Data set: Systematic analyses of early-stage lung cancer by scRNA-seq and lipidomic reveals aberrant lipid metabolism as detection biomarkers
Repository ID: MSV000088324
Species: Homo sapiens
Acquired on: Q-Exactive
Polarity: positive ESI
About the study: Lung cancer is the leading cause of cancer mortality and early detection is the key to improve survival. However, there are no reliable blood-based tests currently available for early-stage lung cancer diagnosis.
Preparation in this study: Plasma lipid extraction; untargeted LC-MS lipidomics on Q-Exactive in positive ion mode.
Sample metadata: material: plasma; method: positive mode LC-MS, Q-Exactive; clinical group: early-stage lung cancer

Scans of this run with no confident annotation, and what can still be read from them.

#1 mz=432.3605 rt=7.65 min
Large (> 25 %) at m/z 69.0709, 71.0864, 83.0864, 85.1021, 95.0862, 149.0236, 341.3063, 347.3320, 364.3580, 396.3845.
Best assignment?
Mass differences fit HCl to 396.3845. By mass alone: 95.0862 C7H11+, 85.1021 C6H13+, 83.0864 C6H11+, 71.0864 C5H11+, 69.0709 C5H9+.

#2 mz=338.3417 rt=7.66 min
Large (> 25 %) at m/z 59.0613, 60.0816 [C3H10N+], 69.0707 [C5H9+], 83.0864 [C6H11+], 91.9308, 338.3431 [C22H44NO+ (precursor)].
Small (≤ 25 %) at m/z 57.0707 [C4H9+], 71.0863 [C5H11+], 135.1175 [C10H15+], 321.3172 [C22H41O+].
Annotation?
Likely formula C22H43NO ([M+H]+, ion C22H44NO+). Estimated probability 0.81.

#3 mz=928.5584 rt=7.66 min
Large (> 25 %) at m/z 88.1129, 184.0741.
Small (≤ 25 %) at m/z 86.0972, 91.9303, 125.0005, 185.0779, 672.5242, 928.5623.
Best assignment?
By mass alone: 88.1129 C5H14N+, 86.0972 C5H12N+.

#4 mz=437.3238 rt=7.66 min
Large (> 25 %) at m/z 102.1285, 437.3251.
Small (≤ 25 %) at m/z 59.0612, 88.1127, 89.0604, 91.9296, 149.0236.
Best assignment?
By mass alone: 102.1285 C6H16N+.

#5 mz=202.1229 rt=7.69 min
Large (> 25 %) at m/z 174.0919 [C11H12NO+], 202.1232 [C13H16NO+ (precursor)].
Small (≤ 25 %) at m/z 173.0840, 175.0953.
What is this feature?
Tentatively 6-ethoxy-2,4-dimethylquinoline, CCOc1ccc2nc(C)cc(C)c2c1 (C13H15NO, [M+H]+). Class: Quinolines and derivatives. Estimated probability 0.67.
Ranked candidates for C13H15NO [M+H]+: 0.67 6-ethoxy-2,4-dimethylquinoline, CCOc1ccc2nc(C)cc(C)c2c1 | 0.33 something else

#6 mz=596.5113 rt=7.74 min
Large (> 25 %) at m/z 71.0865 [C5H11+], 89.0605, 133.0864, 579.4851 [C32H67O8+].
Small (≤ 25 %) at m/z 57.0709 [C4H9+], 59.0614, 85.1021 [C6H13+], 177.1125, 580.4879, 596.5099 [C32H70NO8+ (precursor)].
Which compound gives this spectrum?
Tentatively CCCCCCCCCCCCCCCCCCOCCOCCOCCOCCOCCOCCOCCO or a related isomer (C32H66O8, [M+NH4]+). Class: Organooxygen compounds. Estimated probability 0.59.
Ranked candidates for C32H66O8 [M+NH4]+: 0.59 CCCCCCCCCCCCCCCCCCOCCOCCOCCOCCOCCOCCOCCO | 0.41 something else

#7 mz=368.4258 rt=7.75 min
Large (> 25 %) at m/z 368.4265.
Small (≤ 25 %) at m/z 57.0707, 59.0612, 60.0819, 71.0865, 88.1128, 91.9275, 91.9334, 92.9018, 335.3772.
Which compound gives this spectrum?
Tentatively docosyl(trimethyl)azanium, CCCCCCCCCCCCCCCCCCCCCC[N+](C)(C)C or a related isomer (C25H54N, [M]+).

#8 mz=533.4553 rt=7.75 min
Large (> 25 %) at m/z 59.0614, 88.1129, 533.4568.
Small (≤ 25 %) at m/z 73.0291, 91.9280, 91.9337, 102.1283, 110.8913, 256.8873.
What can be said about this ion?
By mass alone: 102.1283 C6H16N+, 88.1129 C5H14N+, 73.0291 C3H5O2+, 59.0614 C2H7N2+.

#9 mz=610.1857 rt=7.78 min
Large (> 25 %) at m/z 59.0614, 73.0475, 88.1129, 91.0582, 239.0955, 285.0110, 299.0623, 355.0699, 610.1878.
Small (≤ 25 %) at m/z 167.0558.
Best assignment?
Likely siloxane background ion. Estimated probability 0.95.

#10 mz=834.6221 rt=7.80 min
Large (> 25 %) at m/z 184.0740.
Small (≤ 25 %) at m/z 60.0818, 86.0973 [C5H12N+], 125.0004 [C2H6O4P+], 185.0768, 784.5883 [C44H83NO8P+], 802.5995.
What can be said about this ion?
Likely formula C45H88NO10P ([M+H]+, ion C45H89NO10P+). Class: Glycerophospholipids. A better scan would help confirm this. Estimated probability 0.72.

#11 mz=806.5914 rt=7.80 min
Large (> 25 %) at m/z 184.0740.
Small (≤ 25 %) at m/z 86.0972 [C5H12N+], 91.9311, 125.0006 [C2H6O4P+], 185.0771, 756.5514.
What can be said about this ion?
Tentatively the lipid PC 35:1;O2 (C43H84NO10P, [M+H]+). Estimated probability 0.57.

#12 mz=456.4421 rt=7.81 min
Large (> 25 %) at m/z 59.0614, 200.2018 [C12H26NO+], 283.2639 [C18H35O2+], 456.4428 [C28H58NO3+ (precursor)].
Small (≤ 25 %) at m/z 57.0707 [C4H9+], 70.0660, 88.0764, 218.2120 [C12H28NO2+], 284.2674, 415.2747.
What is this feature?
Ion formula probably C28H58NO3+. Estimated probability 0.89.

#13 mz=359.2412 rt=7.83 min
Large (> 25 %) at m/z 359.2415 [C17H36NaO6+ (precursor)].
Small (≤ 25 %) at m/z 57.0707 [C4H9+], 59.0613, 71.0862 [C5H11+], 81.0707 [C6H9+], 85.1018 [C6H13+], 91.9285, 91.9343, 95.0861 [C7H11+], 341.3050.
What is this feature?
Likely formula C17H36O6 ([M+Na]+, ion C17H36NaO6+). Class: Organooxygen compounds. Another ion of the same compound would help confirm this. Estimated probability 0.88.

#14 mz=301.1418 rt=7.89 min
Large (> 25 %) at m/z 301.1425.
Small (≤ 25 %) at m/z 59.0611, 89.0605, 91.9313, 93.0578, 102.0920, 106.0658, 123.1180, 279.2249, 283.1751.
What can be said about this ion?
By mass alone: 123.1180 C9H15+, 106.0658 C7H8N+, 89.0605 C4H9O2+, 59.0611 C2H7N2+.

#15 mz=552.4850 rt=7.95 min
Large (> 25 %) at m/z 71.0865 [C5H11+], 89.0605, 133.0863, 535.4595 [C30H63O7+].
Small (≤ 25 %) at m/z 57.0709 [C4H9+], 59.0614, 85.1019 [C6H13+], 177.1131, 536.4610, 552.4819 [C30H66NO7+ (precursor)].
Which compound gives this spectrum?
Tentatively CCCCCCCCCCCCCCCCCCOCCOCCOCCOCCOCCOCCO or a related isomer (C30H62O7, [M+NH4]+). Class: Organooxygen compounds. Estimated probability 0.64.
Ranked candidates for C30H62O7 [M+NH4]+: 0.64 CCCCCCCCCCCCCCCCCCOCCOCCOCCOCCOCCOCCO | 0.36 something else

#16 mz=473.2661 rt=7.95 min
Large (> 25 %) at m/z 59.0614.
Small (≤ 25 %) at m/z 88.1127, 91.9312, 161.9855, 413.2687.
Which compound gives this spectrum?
By mass alone: 88.1127 C5H14N+, 59.0614 C2H7N2+. Tentative formulas, best first: C26H37N2O6+ (score 0.17, explains 61%).

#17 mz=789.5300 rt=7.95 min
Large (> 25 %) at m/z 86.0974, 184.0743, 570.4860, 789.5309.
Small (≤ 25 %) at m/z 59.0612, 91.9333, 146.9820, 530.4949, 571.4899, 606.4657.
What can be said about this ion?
By mass alone: 86.0974 C5H12N+, 59.0612 C2H7N2+.

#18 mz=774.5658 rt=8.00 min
Large (> 25 %) at m/z 184.0741.
Small (≤ 25 %) at m/z 59.0613, 86.0973 [C5H12N+], 91.9316, 125.0004 [C2H6O4P+], 185.0780, 756.5604 [C42H79NO8P+], 774.5692 [C42H81NO9P+ (precursor)].
What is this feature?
Likely formula C42H80NO9P ([M+H]+, ion C42H81NO9P+). Class: Glycerophospholipids. Estimated probability 0.85.

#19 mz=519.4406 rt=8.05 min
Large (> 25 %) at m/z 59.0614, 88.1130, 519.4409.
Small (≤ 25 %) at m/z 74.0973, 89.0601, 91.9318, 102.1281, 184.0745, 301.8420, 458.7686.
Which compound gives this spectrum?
Composition C31H60NaO4+; not identified further. Another ion of the same compound would help confirm this.

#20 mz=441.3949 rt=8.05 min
Large (> 25 %) at m/z 57.0709 [C4H9+], 59.0614, 71.0865 [C5H11+], 101.0607 [C5H9O2+], 111.0446 [C6H7O2+], 129.0554 [C6H9O3+], 147.0654 [C6H11O4+].
Small (≤ 25 %) at m/z 85.1020 [C6H13+], 88.1129, 311.2596 [C19H35O3+].
What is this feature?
Likely formula C27H52O4 ([M+H]+, ion C27H53O4+). Class: Fatty Acyls. Estimated probability 0.90.
Ranked candidates for C27H52O4 [M+H]+: 0.14 CCCCCCCCCCCCCOC(=O)CCCCC(=O)OCCCCCCCC (in silico) | 0.86 something else

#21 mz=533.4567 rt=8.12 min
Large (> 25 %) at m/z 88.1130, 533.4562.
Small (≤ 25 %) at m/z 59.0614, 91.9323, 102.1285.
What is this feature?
Composition C32H62NaO4+; not identified further. Another ion of the same compound would help confirm this. Much of the strong signal is not assigned to this ion.

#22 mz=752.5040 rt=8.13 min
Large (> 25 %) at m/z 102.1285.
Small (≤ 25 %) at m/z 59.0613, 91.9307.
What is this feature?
By mass alone: 102.1285 C6H16N+, 59.0613 C2H7N2+.

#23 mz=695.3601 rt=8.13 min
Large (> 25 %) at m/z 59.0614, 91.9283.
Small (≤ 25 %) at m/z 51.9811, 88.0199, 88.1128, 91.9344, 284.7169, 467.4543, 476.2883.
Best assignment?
By mass alone: 88.1128 C5H14N+, 59.0614 C2H7N2+.

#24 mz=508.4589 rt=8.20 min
Large (> 25 %) at m/z 57.0709 [C4H9+], 59.0613, 71.0864 [C5H11+], 89.0605, 133.0862, 239.1484, 491.4330 [C28H59O6+].
Small (≤ 25 %) at m/z 85.1019 [C6H13+], 91.9280, 468.3830.
What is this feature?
Likely formula C28H58O6 ([M+NH4]+, ion C28H62NO6+). Class: Organooxygen compounds. Estimated probability 0.90.
Ranked candidates for C28H58O6 [M+NH4]+: 0.49 2-[2-[2-[2-(2-octadecoxyethoxy)ethoxy]ethoxy]ethoxy]ethanol, CCCCCCCCCCCCCCCCCCOCCOCCOCCOCCOCCO | 0.51 something else

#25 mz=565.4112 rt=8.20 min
Large (> 25 %) at m/z 59.0615, 69.0344 [C4H5O+], 81.0342 [C5H5O+], 81.0705 [C6H9+], 83.0499 [C5H7O+], 91.9297, 111.0445 [C6H7O2+], 129.0550 [C6H9O3+], 147.0656 [C6H11O4+], 413.3260 [C24H45O5+].
Best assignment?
Likely formula C33H56O7 ([M+H]+, ion C33H57O7+). Estimated probability 0.82.

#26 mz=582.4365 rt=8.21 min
Large (> 25 %) at m/z 59.0614, 69.0344 [C4H5O+], 71.0863 [C5H11+], 83.0501 [C5H7O+], 95.0861 [C7H11+], 111.0448 [C6H7O2+], 129.0552 [C6H9O3+], 147.0655 [C6H11O4+], 413.3278 [C24H45O5+], 431.3383 [C24H47O6+].
What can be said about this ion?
Ion formula probably C33H60NO7+. Estimated probability 0.50.

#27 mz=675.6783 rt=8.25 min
Large (> 25 %) at m/z 338.3426 [C22H44NO+].
Small (≤ 25 %) at m/z 69.0708 [C5H9+], 71.0862 [C5H11+], 81.0707 [C6H9+], 83.0864 [C6H11+], 91.9292, 95.0862 [C7H11+], 97.1022 [C7H13+], 321.3174 [C22H41O+], 339.3469.
What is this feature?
Composition C44H87N2O2+; not identified further. A better scan would help confirm this. Estimated probability 0.94.

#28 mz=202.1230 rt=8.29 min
Large (> 25 %) at m/z 174.0918 [C11H12NO+], 202.1232 [C13H16NO+ (precursor)].
Small (≤ 25 %) at m/z 173.0843, 175.0952.
Which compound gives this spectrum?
Tentatively 6-ethoxy-2,4-dimethylquinoline, CCOc1ccc2nc(C)cc(C)c2c1 (C13H15NO, [M+H]+). Class: Quinolines and derivatives. Estimated probability 0.67.
Ranked candidates for C13H15NO [M+H]+: 0.67 6-ethoxy-2,4-dimethylquinoline, CCOc1ccc2nc(C)cc(C)c2c1 | 0.33 something else

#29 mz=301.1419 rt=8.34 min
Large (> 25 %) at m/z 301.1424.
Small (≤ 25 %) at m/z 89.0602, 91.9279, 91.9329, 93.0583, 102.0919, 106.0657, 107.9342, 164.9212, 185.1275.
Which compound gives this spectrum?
By mass alone: 106.0657 C7H8N+, 89.0602 C4H9O2+.

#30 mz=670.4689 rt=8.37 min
Large (> 25 %) at m/z 119.0862 [C9H11+], 385.2955 [C22H41O5+].
Small (≤ 25 %) at m/z 57.0709 [C4H9+], 71.0864 [C5H11+], 95.0863 [C7H11+], 107.0863 [C8H11+], 111.0445 [C6H7O2+], 135.0809 [C9H11O+], 239.2384 [C16H31O+], 519.3696 [C31H51O6+].
What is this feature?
Likely formula C40H60O7 ([M+NH4]+, ion C40H64NO7+). Estimated probability 0.81.
